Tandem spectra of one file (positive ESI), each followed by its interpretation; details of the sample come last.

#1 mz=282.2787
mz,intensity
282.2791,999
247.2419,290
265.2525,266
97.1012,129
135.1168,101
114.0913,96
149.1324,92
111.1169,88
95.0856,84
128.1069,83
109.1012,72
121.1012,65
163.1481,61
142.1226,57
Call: A weak lead: FA 18:1 amide, C18H35NO, [M+H]+. Confidence 0.61. Elutes at 26.4 min.
Peaks: 95.0856 = C7H11+ loss of C11H25NO | 97.1012 = C7H13+ loss of C11H23NO | 109.1012 = C8H13+ loss of C10H23NO | 111.1169 = C8H15+ loss of C10H21NO | 114.0913 = C6H12NO+ loss of C12H24 | 121.1012 = C9H13+ loss of C9H23NO | 128.1069 = C7H14NO+ loss of C11H22 | 135.1168 = C10H15+ loss of C8H21NO | 142.1226 = C8H16NO+ loss of C10H20 | 149.1324 = C11H17+ loss of C7H19NO | 247.2419 = C18H31+ loss of H2O + NH3 | 265.2525 = C18H33O+ loss of NH3 | 282.2791 = C18H36NO+ precursor

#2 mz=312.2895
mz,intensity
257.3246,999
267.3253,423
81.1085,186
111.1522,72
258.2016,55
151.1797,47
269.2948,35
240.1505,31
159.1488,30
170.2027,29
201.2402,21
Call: Ion formula probably C19H38NO2+. Much of the strong signal is not assigned to this ion. Elutes at 25.9 min.

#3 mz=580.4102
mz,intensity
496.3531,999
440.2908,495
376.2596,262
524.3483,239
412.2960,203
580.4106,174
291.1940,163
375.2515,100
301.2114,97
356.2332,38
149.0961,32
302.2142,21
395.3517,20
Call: Ion formula probably C35H54N3O4+. Confidence 0.61. Elutes at 26.3 min.
Peaks: 301.2114 = C15H29N2O4+ | 376.2596 = C21H34N3O3+ | 412.2960 = C25H38N3O2+ loss of C10H16O2 | 440.2908 = C26H38N3O3+ loss of C9H16O | 496.3531 = C30H46N3O3+ loss of C5H8O | 524.3483 = C31H46N3O4+ loss of C4H8 | 580.4106 = C35H54N3O4+ precursor

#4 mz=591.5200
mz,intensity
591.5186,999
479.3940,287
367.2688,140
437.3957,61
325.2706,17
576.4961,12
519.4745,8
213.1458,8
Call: Reads as inorganic or metal-containing ion. This scan alone may not settle the call. Confidence 0.78. Elutes at 25.7 min.

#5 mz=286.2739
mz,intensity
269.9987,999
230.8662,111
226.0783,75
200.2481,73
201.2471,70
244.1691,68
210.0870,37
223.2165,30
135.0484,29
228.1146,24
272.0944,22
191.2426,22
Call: Ion formula probably C17H36NO2+. Much of the strong signal is not assigned to this ion. Elutes at 26.3 min.

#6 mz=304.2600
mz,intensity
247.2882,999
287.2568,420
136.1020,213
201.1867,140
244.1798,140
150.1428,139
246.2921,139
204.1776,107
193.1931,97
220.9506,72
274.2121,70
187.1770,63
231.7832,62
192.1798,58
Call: The ion is C18H35NNaO+. Another ion of the same compound would help confirm this. Much of the strong signal is not assigned to this ion. Elutes at 26.5 min.

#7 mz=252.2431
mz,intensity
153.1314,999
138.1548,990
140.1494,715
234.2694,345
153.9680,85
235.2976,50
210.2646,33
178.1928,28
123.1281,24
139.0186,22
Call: The ion is C15H30N3+. This scan alone may not settle the call. Much of the strong signal is not assigned to this ion. Elutes at 26.3 min.

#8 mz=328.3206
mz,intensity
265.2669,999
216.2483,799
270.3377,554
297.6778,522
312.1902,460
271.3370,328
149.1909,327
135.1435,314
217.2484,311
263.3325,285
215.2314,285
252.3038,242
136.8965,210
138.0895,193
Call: The ion is C20H42NO2+. Much of the strong signal is not assigned to this ion. Elutes at 25.7 min.

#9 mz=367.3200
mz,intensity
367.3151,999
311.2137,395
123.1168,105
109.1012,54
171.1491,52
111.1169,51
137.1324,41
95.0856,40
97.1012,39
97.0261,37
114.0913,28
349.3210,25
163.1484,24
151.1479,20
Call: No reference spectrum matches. No formula scored well. Low-mass fragments fit 163.1484 C12H19+, 137.1324 C10H17+, 123.1168 C9H15+, 111.1169 C8H15+, 109.1012 C8H13+, 97.1012 C7H13+, 95.0856 C7H11+. Elutes at 26.4 min.

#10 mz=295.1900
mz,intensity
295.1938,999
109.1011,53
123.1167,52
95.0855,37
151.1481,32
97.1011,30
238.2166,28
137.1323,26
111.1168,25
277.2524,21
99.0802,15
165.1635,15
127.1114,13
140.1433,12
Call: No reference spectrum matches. No formula scored well. Low-mass fragments fit 165.1635 C12H21+, 151.1481 C11H19+, 140.1433 C9H18N+, 137.1323 C10H17+, 123.1167 C9H15+, 111.1168 C8H15+, 109.1011 C8H13+, 97.1011 C7H13+, 95.0855 C7H11+. Elutes at 26.4 min.

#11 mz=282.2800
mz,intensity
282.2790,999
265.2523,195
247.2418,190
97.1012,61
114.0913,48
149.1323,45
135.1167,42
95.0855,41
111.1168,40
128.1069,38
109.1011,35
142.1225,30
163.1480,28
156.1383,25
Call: A weak lead: FA 18:1 amide, C18H35NO, [M+H]+. Confidence 0.61. Elutes at 25.4 min.
Peaks: 95.0855 = C7H11+ loss of C11H25NO | 97.1012 = C7H13+ loss of C11H23NO | 109.1011 = C8H13+ loss of C10H23NO | 111.1168 = C8H15+ loss of C10H21NO | 114.0913 = C6H12NO+ loss of C12H24 | 128.1069 = C7H14NO+ loss of C11H22 | 135.1167 = C10H15+ loss of C8H21NO | 142.1225 = C8H16NO+ loss of C10H20 | 149.1323 = C11H17+ loss of C7H19NO | 156.1383 = C9H18NO+ loss of C9H18 | 247.2418 = C18H31+ loss of H2O + NH3 | 265.2523 = C18H33O+ loss of NH3 | 282.2790 = C18H36NO+ precursor

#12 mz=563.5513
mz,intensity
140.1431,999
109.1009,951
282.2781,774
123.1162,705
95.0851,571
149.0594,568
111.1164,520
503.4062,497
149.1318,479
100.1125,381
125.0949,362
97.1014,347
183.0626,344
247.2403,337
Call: Ion formula probably C36H71N2O2+. This scan alone may not settle the call. Confidence 0.76. Elutes at 25.8 min.
Peaks: 95.0851 = C7H11+ | 97.1014 = C7H13+ | 100.1125 = C6H14N+ | 109.1009 = C8H13+ | 111.1164 = C8H15+ | 123.1162 = C9H15+ | 140.1431 = C9H18N+ | 149.0594 = C9H9O2+ | 149.1318 = C11H17+ | 282.2781 = C18H36NO+

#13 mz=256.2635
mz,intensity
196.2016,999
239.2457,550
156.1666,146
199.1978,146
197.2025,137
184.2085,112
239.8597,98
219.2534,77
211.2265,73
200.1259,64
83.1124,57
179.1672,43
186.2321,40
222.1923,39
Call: Ion formula probably C16H34NO+. This scan alone may not settle the call. Much of the strong signal is not assigned to this ion. Elutes at 26.0 min.

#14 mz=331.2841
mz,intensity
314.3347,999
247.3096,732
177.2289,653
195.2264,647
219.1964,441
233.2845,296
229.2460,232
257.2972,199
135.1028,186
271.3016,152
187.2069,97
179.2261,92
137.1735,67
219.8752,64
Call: Ion formula probably C19H39O4+. This scan alone may not settle the call. Much of the strong signal is not assigned to this ion. Elutes at 25.9 min.

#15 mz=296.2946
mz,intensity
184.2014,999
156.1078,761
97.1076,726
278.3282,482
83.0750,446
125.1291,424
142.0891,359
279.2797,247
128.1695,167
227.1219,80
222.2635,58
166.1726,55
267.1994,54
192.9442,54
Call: The ion is C19H38NO+. This scan alone may not settle the call. Much of the strong signal is not assigned to this ion. Elutes at 26.0 min.

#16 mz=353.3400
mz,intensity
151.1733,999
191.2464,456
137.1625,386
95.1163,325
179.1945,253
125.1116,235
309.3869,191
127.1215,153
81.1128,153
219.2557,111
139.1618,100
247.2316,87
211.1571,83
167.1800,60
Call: The ion is C23H45O2+. This scan alone may not settle the call. Much of the strong signal is not assigned to this ion. Elutes at 25.6 min.

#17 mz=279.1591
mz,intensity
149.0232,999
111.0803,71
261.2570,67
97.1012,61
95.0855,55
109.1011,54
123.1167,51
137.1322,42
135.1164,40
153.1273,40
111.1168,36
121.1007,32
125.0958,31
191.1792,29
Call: C16H23O4+; most likely C16H22O4 as [M+H]+. No structure assigned. Confidence 1.00. Elutes at 26.5 min.
Candidates for C16H22O4 [M+H]+, with the chance of each: Diisobutyl phthalate, CC(C)COC(=O)c1ccccc1C(=O)OCC(C)C (27%) | Dibutyl phthalate, CCCCOC(=O)c1ccccc1C(=O)OCCCC (13%) | Octyl hydrogen phthalate, CCCCCCCCOC(=O)c1ccccc1C(=O)O (11%) | MEHP, CCCCC(CC)COC(=O)c1ccccc1C(=O)O (5%) | other (44%)
Peaks: 95.0855 = C7H11+ loss of C9H12O4 | 97.1012 = C7H13+ loss of C9H10O4 | 109.1011 = C8H13+ loss of C8H10O4 | 111.0803 = C7H11O+ loss of C9H12O3 | 123.1167 = C9H15+ loss of C7H8O4 | 137.1322 = C10H17+ loss of C6H6O4 | 149.0232 = C8H5O3+ loss of C8H18O

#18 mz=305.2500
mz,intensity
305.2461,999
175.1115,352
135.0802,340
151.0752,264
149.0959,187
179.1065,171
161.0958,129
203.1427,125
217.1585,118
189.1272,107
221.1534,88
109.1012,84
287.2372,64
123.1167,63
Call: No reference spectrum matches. No formula scored well. Elutes at 25.6 min.

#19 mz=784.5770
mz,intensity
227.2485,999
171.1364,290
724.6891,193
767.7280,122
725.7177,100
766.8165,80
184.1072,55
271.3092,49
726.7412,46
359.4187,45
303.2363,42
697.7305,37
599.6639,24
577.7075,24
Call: The ion is C40H82NO13+. This scan alone may not settle the call. Much of the strong signal is not assigned to this ion. Elutes at 26.4 min.

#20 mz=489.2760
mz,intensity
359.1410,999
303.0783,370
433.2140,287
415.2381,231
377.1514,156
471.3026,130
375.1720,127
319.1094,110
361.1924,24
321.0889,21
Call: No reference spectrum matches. Candidate ion formulas, none certain: C28H42O5P+, score 0.23. Mass differences fit C4H8 to 433.2140. Elutes at 25.7 min.

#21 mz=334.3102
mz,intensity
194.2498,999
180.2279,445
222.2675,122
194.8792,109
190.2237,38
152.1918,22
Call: Ion formula probably C22H40NO+. Elutes at 26.0 min.

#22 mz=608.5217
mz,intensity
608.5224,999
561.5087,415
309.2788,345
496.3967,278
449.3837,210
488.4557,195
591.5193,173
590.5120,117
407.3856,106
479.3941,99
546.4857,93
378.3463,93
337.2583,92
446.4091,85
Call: Reads as inorganic or metal-containing ion. This scan alone may not settle the call. Confidence 0.65. Elutes at 26.1 min.

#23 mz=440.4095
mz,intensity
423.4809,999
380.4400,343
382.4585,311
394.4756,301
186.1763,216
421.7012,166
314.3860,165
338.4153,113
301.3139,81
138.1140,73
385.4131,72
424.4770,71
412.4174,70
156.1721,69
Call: Ion formula probably C27H54NO3+. This scan alone may not settle the call. Elutes at 26.1 min.

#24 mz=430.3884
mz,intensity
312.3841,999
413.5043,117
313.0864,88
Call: Ion formula probably C25H52NO4+. This scan alone may not settle the call. Elutes at 26.3 min.

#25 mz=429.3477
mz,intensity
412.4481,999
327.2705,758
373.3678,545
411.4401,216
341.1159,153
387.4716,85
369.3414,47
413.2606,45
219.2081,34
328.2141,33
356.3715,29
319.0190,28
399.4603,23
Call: Ion formula probably C27H45N2O2+. This scan alone may not settle the call. Elutes at 25.5 min.

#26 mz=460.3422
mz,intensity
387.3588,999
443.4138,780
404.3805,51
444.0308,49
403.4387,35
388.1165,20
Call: The ion is C28H46NO4+. This scan alone may not settle the call. Much of the strong signal is not assigned to this ion. Elutes at 25.7 min.

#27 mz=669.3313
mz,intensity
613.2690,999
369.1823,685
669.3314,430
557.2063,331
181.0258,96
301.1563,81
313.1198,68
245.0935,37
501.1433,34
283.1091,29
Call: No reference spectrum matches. Candidate ion formulas, none certain: C41H46N2NaO5+, score 0.13. Mass differences fit C4H8 to 613.2690. Elutes at 26.0 min.

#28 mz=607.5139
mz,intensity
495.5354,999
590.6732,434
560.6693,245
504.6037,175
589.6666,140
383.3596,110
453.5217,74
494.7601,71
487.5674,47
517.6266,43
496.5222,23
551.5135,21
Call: Reads as inorganic or metal-containing ion. This scan alone may not settle the call. Confidence 0.77. Elutes at 26.4 min.

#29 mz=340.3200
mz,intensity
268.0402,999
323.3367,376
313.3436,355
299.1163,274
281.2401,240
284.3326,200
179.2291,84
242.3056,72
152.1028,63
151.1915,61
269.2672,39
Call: Ion formula probably C21H42NO2+. Much of the strong signal is not assigned to this ion. Elutes at 25.8 min.

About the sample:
Sample origin: Homo sapiens
Mass spectrometer: LTQ Orbitrap Velos
This injection: method: lipidomics LC-MS/MS positive mode, HSS T3 column, LTQ Orbitrap Velos; material: primary human airway epithelial cells; treatment: mock infection; time: 24 h
Project: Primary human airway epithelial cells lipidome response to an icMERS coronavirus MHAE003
